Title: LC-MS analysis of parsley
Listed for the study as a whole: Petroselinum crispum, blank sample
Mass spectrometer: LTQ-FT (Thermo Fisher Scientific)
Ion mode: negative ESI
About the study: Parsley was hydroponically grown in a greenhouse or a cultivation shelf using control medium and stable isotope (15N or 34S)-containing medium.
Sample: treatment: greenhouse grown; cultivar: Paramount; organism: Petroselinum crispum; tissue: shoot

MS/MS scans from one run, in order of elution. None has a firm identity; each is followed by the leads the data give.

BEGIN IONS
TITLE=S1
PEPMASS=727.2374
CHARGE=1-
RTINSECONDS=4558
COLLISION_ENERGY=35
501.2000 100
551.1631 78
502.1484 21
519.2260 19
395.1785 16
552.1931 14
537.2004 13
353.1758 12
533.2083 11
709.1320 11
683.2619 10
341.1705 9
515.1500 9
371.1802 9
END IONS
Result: Tentative formulas, best first: C27H43N4O17S- (91% of fragment height). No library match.

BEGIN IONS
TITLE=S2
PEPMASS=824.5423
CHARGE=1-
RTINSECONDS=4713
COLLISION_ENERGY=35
764.4638 100 C42H69O10P-•
END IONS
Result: A weak lead: PE 38:5, C43H76NO8P, [M+CH3COO]-. This scan alone may not settle the call. Confidence 0.67.

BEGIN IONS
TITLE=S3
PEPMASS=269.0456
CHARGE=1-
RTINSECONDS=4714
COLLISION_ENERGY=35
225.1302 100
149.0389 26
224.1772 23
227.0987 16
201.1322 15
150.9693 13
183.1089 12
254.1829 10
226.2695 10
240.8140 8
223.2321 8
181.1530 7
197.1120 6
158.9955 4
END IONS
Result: Best ion formula, uncertain: C15H9O5-. Some main peaks are unassigned, so the spectrum may be mixed.

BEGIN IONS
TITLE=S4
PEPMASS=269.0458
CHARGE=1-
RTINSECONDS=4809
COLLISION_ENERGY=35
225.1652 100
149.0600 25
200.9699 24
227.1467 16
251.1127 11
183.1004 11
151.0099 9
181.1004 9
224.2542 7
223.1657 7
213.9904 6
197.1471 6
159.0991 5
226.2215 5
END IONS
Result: Best ion formula, uncertain: C15H9O5-. Some main peaks are unassigned, so the spectrum may be mixed.

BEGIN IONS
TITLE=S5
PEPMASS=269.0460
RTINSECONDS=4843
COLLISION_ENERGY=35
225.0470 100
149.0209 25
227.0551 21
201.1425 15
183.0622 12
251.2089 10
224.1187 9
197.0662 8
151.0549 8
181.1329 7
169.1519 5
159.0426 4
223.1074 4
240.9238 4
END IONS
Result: Best ion formula, uncertain: C15H9O5-. May be an in-source fragment. Some main peaks are unassigned, so the spectrum may be mixed.

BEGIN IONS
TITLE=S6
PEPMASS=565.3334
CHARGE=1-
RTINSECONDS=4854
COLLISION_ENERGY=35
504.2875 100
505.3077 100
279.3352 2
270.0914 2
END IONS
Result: A weak lead: LPC 18:2, C26H50NO7P, [M+HCOO]-. The selected precursor is its M+1 isotope peak. Confidence 0.66.

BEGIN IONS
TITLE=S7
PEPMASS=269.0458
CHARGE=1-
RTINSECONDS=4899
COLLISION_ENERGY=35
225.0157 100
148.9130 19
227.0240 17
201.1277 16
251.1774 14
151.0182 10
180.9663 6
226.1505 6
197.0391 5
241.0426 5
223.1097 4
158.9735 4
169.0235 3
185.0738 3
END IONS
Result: Best ion formula, uncertain: C15H9O5-. May be an in-source fragment. Some main peaks are unassigned, so the spectrum may be mixed.

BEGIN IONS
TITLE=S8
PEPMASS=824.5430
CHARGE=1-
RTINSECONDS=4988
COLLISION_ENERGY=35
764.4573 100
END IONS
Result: Best ion formula, uncertain: C45H79NO10P-.

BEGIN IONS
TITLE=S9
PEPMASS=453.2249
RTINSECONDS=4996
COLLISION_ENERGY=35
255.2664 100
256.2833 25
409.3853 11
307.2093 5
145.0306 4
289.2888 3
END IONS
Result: Best ion formula, uncertain: C25H34NaO6-. This ion alone may not settle the call. Some main peaks are unassigned, so the spectrum may be mixed.

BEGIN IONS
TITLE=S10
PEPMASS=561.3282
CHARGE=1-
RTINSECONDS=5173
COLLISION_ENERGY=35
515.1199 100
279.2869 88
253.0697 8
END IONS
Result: Best ion formula, uncertain: C28H49O11-. This ion alone may not settle the call. Some main peaks are unassigned, so the spectrum may be mixed.

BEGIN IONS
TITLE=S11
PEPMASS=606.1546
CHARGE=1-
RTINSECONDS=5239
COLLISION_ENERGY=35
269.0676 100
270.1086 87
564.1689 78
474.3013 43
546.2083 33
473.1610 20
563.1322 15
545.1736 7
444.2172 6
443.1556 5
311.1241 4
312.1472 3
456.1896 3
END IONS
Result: Best ion formula, uncertain: C28H29O15-. The selected precursor is its M+1 isotope peak.

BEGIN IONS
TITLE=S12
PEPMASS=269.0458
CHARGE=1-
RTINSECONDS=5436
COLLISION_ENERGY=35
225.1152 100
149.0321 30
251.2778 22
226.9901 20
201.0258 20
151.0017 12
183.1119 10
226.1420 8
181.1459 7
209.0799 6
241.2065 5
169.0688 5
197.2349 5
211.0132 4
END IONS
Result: Best ion formula, uncertain: C15H9O5-. Some main peaks are unassigned, so the spectrum may be mixed.

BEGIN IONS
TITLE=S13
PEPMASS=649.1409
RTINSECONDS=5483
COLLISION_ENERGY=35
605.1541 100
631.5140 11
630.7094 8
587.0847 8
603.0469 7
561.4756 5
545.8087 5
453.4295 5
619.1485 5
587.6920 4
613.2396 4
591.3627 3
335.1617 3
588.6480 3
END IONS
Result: Tentative formulas, best first: C29H29O17- (24% of fragment height). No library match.

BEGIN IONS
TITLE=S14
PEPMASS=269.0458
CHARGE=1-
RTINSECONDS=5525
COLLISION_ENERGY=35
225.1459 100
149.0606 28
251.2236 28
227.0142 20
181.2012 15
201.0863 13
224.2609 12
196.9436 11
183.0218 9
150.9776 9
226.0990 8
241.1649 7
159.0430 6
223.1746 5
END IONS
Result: Best ion formula, uncertain: C15H9O5-. Some main peaks are unassigned, so the spectrum may be mixed.

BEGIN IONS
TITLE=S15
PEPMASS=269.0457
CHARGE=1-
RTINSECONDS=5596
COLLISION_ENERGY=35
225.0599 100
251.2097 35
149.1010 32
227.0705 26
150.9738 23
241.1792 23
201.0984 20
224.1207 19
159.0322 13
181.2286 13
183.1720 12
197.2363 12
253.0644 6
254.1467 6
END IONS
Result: Best ion formula, uncertain: C15H9O5-. Some main peaks are unassigned, so the spectrum may be mixed.

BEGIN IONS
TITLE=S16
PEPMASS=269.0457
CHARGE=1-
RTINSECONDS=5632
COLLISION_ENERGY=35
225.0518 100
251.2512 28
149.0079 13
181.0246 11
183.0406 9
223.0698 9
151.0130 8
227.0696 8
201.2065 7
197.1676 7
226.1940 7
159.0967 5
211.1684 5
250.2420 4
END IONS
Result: Best ion formula, uncertain: C15H9O5-. Some main peaks are unassigned, so the spectrum may be mixed.

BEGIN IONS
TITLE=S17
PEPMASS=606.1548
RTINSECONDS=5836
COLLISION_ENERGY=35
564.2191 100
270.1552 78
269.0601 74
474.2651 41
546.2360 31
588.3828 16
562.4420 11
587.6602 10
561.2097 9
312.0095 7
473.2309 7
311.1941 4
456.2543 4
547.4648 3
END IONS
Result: Best ion formula, uncertain: C28H29O15-. The selected precursor is its M+1 isotope peak.

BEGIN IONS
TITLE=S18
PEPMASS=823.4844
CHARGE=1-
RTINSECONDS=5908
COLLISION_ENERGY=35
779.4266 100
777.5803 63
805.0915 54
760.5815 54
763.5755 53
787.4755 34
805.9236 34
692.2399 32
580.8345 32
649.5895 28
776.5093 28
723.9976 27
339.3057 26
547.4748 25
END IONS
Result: Best ion formula, uncertain: C44H71O14-. Some main peaks are unassigned, so the spectrum may be mixed.

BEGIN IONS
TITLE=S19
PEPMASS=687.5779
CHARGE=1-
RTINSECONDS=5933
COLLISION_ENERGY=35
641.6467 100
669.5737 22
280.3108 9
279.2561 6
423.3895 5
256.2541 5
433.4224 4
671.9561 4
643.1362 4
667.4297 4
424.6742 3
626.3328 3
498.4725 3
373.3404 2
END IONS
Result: Best ion formula, uncertain: C40H79O8-. Some main peaks are unassigned, so the spectrum may be mixed.

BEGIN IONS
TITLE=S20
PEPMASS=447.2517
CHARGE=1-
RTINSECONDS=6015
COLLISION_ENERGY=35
279.2117 100 C21H27-
END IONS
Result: Best ion formula, uncertain: C22H40O7P-. This scan alone may not settle the call. Confidence 0.71.
Possible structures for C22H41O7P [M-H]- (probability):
- 22% CCCCCC=CCC=CCCCCCCCC(=O)OCC(O)COP(=O)(O)OC
- 78% none of these

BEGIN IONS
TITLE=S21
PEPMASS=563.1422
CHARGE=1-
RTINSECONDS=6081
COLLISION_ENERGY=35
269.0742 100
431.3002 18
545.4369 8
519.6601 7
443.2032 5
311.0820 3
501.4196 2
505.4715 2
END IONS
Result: The ion is C26H27O14-. This scan alone may not settle the call. Some main peaks are unassigned, so the spectrum may be mixed.

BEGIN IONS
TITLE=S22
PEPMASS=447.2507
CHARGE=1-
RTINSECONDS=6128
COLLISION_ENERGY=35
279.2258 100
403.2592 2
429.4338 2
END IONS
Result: Best ion formula, uncertain: C22H40O7P-. This scan alone may not settle the call. Confidence 0.72.
Possible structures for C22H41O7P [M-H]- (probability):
- 17% CCCCCC=CCC=CCCCCCCCC(=O)OCC(O)COP(=O)(O)OC
- 83% none of these

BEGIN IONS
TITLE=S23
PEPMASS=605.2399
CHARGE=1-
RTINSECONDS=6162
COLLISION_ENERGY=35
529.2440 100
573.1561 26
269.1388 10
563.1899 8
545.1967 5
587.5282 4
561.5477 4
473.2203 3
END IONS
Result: Tentative formulas, best first: C34H37O10- (56% of fragment height); C35H33N4O6- (54% of fragment height). If right, neutral C34H38O10, [M-H]-. Under C34H37O10-: fragments: 563.1899 C31H31O10-, 269.1388 C14H21O5-. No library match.

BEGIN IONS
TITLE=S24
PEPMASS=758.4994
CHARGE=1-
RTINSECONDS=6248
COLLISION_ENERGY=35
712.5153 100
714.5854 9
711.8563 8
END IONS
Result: Tentative formulas, best first: C40H73NO10P- (57% of fragment height). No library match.

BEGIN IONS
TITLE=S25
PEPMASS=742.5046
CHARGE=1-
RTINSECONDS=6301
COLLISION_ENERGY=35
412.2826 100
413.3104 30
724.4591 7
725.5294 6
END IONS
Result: Tentative formulas, best first: C47H68NO6- (71% of fragment height). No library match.
